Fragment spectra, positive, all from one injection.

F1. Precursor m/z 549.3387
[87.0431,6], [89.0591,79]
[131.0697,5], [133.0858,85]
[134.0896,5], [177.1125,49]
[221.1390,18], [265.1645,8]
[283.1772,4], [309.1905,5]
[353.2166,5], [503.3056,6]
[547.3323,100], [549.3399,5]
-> By mass alone: 89.0591 C4H9O2+, 87.0431 C4H7O2+. Commonly read as 89.0591 (polyethylene glycol unit), though other structures fit. Formula: undetermined. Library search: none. tR 2.9 min.

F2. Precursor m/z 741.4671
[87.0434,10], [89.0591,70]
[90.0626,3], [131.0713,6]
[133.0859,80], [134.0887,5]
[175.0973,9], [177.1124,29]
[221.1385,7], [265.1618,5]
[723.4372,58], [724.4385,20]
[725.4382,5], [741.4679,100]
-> By mass alone: 89.0591 C4H9O2+, 87.0434 C4H7O2+. Commonly read as 89.0591 (polyethylene glycol unit), though other structures fit. Formula: undetermined. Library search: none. tR 3.2 min.

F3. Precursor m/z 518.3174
[87.0435,100] C4H7O2+, [88.0479,5]
[89.0578,20], [131.0664,4]
[133.0825,15], [134.0898,6]
[177.1061,6], [186.0944,5]
[219.1241,12] C13H17NO2+•, [239.1541,5]
[501.2890,57] C22H45O12+ loss of NH3, [502.2830,10] C21H44NO12+ loss of CH4
[503.2953,7], [518.3160,100] C22H48NO12+ (precursor)
-> Best ion formula, uncertain: C22H48NO12+. This scan alone may not settle the call. Confidence 0.77. tR 3.1 min.
Chance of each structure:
  NOCCOCCOCCOCCOCCOCCOCCOCCOCCOCCOCCO as [M+H]+, p=0.10
  CC(=O)OCCOCCOCCOCCOCCOCCOCCOCCOCCOCCO as [M+NH4]+ (in silico), p=0.04
  not listed, p=0.86

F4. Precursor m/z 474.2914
[87.0440,100] C4H7O2+, [89.0591,23] C4H9O2+
[133.0865,29], [175.0951,4] C8H15O4+
[177.1080,9], [211.1263,4]
[219.1264,8], [221.1373,6] C10H21O5+
[263.1461,4], [265.1681,8]
[457.2664,51], [458.2653,18]
[459.2814,9], [474.2915,71] C20H44NO11+ (precursor)
-> Best ion formula, uncertain: C20H44NO11+. Another ion of the same compound would help confirm this. Confidence 0.83. tR 3.0 min.

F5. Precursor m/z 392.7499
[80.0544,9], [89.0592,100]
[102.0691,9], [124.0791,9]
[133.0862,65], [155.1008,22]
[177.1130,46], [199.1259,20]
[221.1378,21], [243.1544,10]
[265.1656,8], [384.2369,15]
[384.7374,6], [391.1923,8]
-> By mass alone: 89.0592 C4H9O2+. Commonly read as 89.0592 (polyethylene glycol unit), though other structures fit. Formula: undetermined. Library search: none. tR 3.2 min.

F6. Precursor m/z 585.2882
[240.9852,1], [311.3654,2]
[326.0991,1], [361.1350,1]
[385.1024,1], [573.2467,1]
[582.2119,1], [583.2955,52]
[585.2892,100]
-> Best ion formula, uncertain: C24H50KO13+. This scan alone may not settle the call. tR 2.9 min.

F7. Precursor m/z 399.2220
[89.0582,100], [91.0630,11]
[103.0730,14], [117.0545,20] C5H9O3+
[133.0850,95], [133.9699,14]
[161.0803,11] C7H13O4+, [177.1112,37]
[221.1402,13], [229.0775,13]
[249.1312,13] C11H21O6+, [356.9850,21]
[359.9865,13], [371.2265,91] C16H35O9+ loss of CO
-> Best ion formula, uncertain: C17H35O10+. Confidence 0.64. tR 2.8 min.
Chance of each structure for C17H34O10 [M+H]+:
  O=C(O)CCOCCOCCOCCOCCOCCOCCOCCO, p=0.38
  COC(=O)COCCOCCOCCOCCOCCOCCOCCO, p=0.04
  not listed, p=0.58

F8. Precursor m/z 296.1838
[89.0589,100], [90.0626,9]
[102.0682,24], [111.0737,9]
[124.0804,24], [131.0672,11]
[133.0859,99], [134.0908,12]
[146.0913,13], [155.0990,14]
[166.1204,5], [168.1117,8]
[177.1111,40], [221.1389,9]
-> Best ion formula, uncertain: C16H26NO4+. This scan alone may not settle the call. Confidence 0.71. tR 3.0 min.

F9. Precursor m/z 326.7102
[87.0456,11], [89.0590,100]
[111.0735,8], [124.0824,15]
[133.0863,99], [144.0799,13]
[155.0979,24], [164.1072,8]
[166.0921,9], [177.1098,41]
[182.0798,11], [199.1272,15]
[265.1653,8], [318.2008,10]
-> By mass alone: 89.0590 C4H9O2+. Commonly read as 89.0590 (polyethylene glycol unit), though other structures fit. Formula: undetermined. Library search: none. tR 3.1 min.

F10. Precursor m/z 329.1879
[87.0434,7] C4H7O2+, [89.0594,100]
[90.0629,6], [102.0652,5]
[122.0634,4], [133.0851,46]
[134.0898,7], [144.0760,28]
[166.0912,17], [177.1135,17]
[188.1036,16], [210.1138,12] C14H14N2+•
[211.0719,5], [221.1341,6]
-> Best ion formula, uncertain: C19H25N2O3+. This scan alone may not settle the call. Confidence 0.78. tR 3.1 min.

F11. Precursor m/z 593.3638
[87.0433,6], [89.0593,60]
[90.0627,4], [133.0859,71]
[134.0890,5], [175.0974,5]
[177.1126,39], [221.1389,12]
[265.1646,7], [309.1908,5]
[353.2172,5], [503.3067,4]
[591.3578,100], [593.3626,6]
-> By mass alone: 89.0593 C4H9O2+, 87.0433 C4H7O2+. Commonly read as 89.0593 (polyethylene glycol unit), though other structures fit. Formula: undetermined. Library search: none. tR 3.0 min.

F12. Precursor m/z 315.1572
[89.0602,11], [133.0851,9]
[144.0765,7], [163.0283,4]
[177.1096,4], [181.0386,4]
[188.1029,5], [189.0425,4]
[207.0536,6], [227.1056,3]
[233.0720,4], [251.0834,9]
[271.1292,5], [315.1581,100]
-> Best ion formula, uncertain: C19H23O4+. This scan alone may not settle the call. tR 3.0 min.

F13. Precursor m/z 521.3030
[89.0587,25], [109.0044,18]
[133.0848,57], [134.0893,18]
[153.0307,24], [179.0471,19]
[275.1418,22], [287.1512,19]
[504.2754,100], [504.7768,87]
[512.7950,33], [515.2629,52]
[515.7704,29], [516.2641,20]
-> Mass differences fit NH3 to 504.2754. By mass alone: 89.0587 C4H9O2+. Commonly read as 89.0587 (polyethylene glycol unit), though other structures fit. Formula: undetermined. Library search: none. tR 3.1 min.

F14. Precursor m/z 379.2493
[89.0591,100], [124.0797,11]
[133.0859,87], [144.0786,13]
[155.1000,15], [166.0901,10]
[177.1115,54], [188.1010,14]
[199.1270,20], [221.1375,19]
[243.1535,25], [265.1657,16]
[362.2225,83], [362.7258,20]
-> Best ion formula, uncertain: C22H35O5+. This scan alone may not settle the call. Confidence 0.73. tR 3.2 min.

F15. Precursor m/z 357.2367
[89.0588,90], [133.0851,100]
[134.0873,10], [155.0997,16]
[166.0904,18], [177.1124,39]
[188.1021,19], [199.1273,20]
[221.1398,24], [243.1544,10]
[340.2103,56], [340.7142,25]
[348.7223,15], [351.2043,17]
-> Mass differences fit NH3 to 340.2103. By mass alone: 89.0588 C4H9O2+. Commonly read as 89.0588 (polyethylene glycol unit), though other structures fit. Ranked ion formulas (unconfirmed): C18H33N2O5+ (score 0.55, explains 45%). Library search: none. tR 3.1 min.

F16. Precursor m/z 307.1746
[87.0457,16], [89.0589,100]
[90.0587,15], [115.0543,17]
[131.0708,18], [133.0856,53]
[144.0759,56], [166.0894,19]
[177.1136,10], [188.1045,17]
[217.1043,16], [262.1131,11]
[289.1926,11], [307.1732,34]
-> By mass alone: 144.0759 C5H10N3O2+, 131.0708 C6H11O3+, 115.0543 C9H7+, 89.0589 C4H9O2+. Commonly read as 89.0589 (polyethylene glycol unit), though other structures fit. Formula: undetermined. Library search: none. tR 3.0 min.

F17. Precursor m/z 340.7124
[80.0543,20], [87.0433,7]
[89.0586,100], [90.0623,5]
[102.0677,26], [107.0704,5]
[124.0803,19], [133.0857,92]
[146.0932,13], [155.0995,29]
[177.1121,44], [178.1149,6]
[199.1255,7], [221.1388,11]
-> By mass alone: 89.0586 C4H9O2+, 87.0433 C4H7O2+. Commonly read as 89.0586 (polyethylene glycol unit), though other structures fit. Formula: undetermined. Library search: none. tR 3.1 min.

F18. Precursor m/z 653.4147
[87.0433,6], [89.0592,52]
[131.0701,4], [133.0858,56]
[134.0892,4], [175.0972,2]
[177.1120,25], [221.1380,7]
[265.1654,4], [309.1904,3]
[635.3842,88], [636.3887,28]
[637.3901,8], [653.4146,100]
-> By mass alone: 89.0592 C4H9O2+, 87.0433 C4H7O2+. Commonly read as 89.0592 (polyethylene glycol unit), though other structures fit. Formula: undetermined. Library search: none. tR 3.1 min.

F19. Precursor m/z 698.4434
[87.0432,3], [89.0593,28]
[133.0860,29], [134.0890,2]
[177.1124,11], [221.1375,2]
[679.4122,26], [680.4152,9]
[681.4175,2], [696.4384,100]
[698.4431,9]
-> [M+NH4]+ of C30H62O16; best candidate, uncertain: HO-PEG15-OH, OCCOCCOCCOCCOCCOCCOCCOCCOCCOCCOCCOCCOCCOCCOCCO. What was isolated is the M+2 isotope of that ion. Confidence 0.64. tR 3.1 min.

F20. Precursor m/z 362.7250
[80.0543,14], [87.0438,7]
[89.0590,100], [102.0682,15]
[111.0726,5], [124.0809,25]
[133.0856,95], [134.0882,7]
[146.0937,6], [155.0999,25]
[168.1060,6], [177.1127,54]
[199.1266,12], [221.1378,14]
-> By mass alone: 89.0590 C4H9O2+, 87.0438 C4H7O2+. Commonly read as 89.0590 (polyethylene glycol unit), though other structures fit. Formula: undetermined. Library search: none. tR 3.2 min.

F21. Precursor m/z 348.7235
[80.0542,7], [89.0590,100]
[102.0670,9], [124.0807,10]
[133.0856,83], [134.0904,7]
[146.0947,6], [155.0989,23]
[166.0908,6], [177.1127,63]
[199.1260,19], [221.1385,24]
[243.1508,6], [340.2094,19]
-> By mass alone: 89.0590 C4H9O2+. Commonly read as 89.0590 (polyethylene glycol unit), though other structures fit. Formula: undetermined. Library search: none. tR 3.1 min.

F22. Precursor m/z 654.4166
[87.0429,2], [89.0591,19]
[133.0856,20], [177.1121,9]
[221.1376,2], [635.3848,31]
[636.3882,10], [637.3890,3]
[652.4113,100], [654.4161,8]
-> [M+NH4]+ of C28H58O15; best candidate, uncertain: HO-PEG14-OH, OCCOCCOCCOCCOCCOCCOCCOCCOCCOCCOCCOCCOCCOCCO. What was isolated is the M+2 isotope of that ion. Confidence 0.68. tR 3.1 min.

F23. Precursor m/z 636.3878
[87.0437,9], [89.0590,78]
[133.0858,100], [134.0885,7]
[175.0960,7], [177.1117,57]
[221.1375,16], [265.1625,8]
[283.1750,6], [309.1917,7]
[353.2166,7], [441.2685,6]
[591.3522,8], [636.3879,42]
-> By mass alone: 89.0590 C4H9O2+, 87.0437 C4H7O2+. Commonly read as 89.0590 (polyethylene glycol unit), though other structures fit. Formula: undetermined. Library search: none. tR 3.1 min.

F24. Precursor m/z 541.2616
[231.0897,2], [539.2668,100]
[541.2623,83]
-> Best ion formula, uncertain: C22H46KO12+. Another ion of the same compound would help confirm this. tR 2.8 min.

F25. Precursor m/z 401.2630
[89.0588,82] C4H9O2+, [133.0856,100]
[177.1124,54], [188.1024,12]
[199.1272,15], [210.1151,13] C14H14N2+•
[221.1391,22] C10H21O5+, [243.1519,14]
[265.1639,11] C12H25O6+, [384.2356,58] C20H34NO6+ loss of NH3
[384.7368,14], [392.7508,13]
[393.2469,12], [395.2286,16]
-> Best ion formula, uncertain: C20H37N2O6+. This scan alone may not settle the call. Confidence 0.57. tR 3.2 min.

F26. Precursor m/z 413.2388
[87.0440,100] C4H7O2+, [89.0601,38] C4H9O2+
[115.0752,14] C6H11O2+, [131.0719,17]
[133.0841,39], [149.0401,7]
[177.1112,18], [219.1220,9] C10H19O5+
[247.1520,10] C12H23O5+, [249.1125,8]
[397.2272,12], [397.2503,12]
[399.2571,8], [413.2370,9] C18H37O10+ (precursor)
-> Best ion formula, uncertain: C18H37O10+. Confidence 0.54. tR 3.0 min.

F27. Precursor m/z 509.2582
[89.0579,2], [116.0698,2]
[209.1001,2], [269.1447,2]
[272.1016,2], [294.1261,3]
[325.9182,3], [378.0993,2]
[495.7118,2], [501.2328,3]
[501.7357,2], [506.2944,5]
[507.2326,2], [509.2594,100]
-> Best ion formula, uncertain: C21H42NaO12+. Another ion of the same compound would help confirm this. tR 3.0 min.

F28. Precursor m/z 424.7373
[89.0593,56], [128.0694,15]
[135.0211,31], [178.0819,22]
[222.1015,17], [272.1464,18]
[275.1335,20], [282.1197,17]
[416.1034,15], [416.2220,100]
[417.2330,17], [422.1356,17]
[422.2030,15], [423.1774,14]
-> By mass alone: 89.0593 C4H9O2+. Commonly read as 89.0593 (polyethylene glycol unit), though other structures fit. Formula: undetermined. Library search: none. tR 2.9 min.

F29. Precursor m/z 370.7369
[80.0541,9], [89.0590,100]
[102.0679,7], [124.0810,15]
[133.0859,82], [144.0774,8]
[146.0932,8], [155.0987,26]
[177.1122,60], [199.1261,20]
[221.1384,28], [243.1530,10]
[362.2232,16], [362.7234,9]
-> By mass alone: 89.0590 C4H9O2+. Commonly read as 89.0590 (polyethylene glycol unit), though other structures fit. Formula: undetermined. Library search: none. tR 3.2 min.

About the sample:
Source: Homo sapiens
Instrument: maXis
Study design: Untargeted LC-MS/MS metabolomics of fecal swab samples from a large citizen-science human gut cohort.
Material: feces
Extract: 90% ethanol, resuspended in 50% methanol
Data set: AmericanGut3K dataset
